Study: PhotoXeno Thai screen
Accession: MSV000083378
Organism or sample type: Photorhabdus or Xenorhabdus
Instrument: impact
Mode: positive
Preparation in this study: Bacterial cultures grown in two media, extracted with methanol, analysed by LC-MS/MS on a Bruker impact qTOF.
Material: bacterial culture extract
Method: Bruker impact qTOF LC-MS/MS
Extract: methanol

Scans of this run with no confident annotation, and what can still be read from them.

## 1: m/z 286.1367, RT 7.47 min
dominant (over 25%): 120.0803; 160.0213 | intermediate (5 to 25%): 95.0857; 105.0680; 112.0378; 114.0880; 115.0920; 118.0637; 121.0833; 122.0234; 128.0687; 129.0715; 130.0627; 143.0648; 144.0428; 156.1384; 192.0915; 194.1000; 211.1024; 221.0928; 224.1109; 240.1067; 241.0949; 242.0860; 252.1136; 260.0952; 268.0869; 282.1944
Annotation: Ranked ion formulas (unconfirmed): C12H20N3O5+ (score 0.10, explains 69%). Fragments with one fitting formula: 95.0857 C7H11+.

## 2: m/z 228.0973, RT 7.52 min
dominant (over 25%): 103.0533 [C8H7+]; 115.0532 [C9H7+]; 120.0797; 128.0611; 129.0690 [C10H9+ loss of C4H5NO2]; 130.0649 [C9H8N+ loss of C5H6O2]; 143.0720; 144.0801 [C10H10N+ loss of C4H4O2]; 146.1168; 154.0645 [C11H8N+ loss of C3H6O2]; 155.0600; 155.0850 [C12H11+ loss of C2H3NO2]; 167.0729; 172.1123 [C12H14N+ loss of C2O2]; 182.0598 [C12H8NO+ loss of C2H6O]; 182.0968 [C13H12N+ loss of CH2O2]; 200.0706 [C12H10NO2+ loss of C2H4]; 210.0912 [C14H12NO+ loss of H2O] | intermediate (5 to 25%): 105.0329 [C7H5O+]; 117.0692 [C9H9+]; 127.0537 [C10H7+]; 141.0702 [C11H9+ loss of C3H5NO2]; 153.0691 [C12H9+ loss of C2H5NO2]; 156.0808 [C11H10N+ loss of C3H4O2]; 165.0708 [C13H9+ loss of CH5NO2]; 168.0790; 180.0803 [C13H10N+ loss of CH4O2]; 200.1070 [C13H14NO+ loss of CO]
Annotation: C14H14NO2+; most likely C14H13NO2 as [M+H]+. No structure assigned.

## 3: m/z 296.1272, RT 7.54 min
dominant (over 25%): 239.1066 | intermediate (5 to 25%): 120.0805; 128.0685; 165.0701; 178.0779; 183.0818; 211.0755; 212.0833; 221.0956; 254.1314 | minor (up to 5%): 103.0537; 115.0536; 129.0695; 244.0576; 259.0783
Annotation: Ranked ion formulas (unconfirmed): C18H18NO3+ (score 0.78, explains 87%); C15H22NO3S+ (score 0.10, explains 90%). The first would be C18H17NO3 as [M+H]+. Assuming C18H18NO3+: fragment formulas: 239.1066 C16H15O2+, 221.0956 C16H13O+, 211.0755 C14H11O2+, 165.0701 C13H9+, 128.0685 C6H10NO2+, 115.0536 C9H7+.
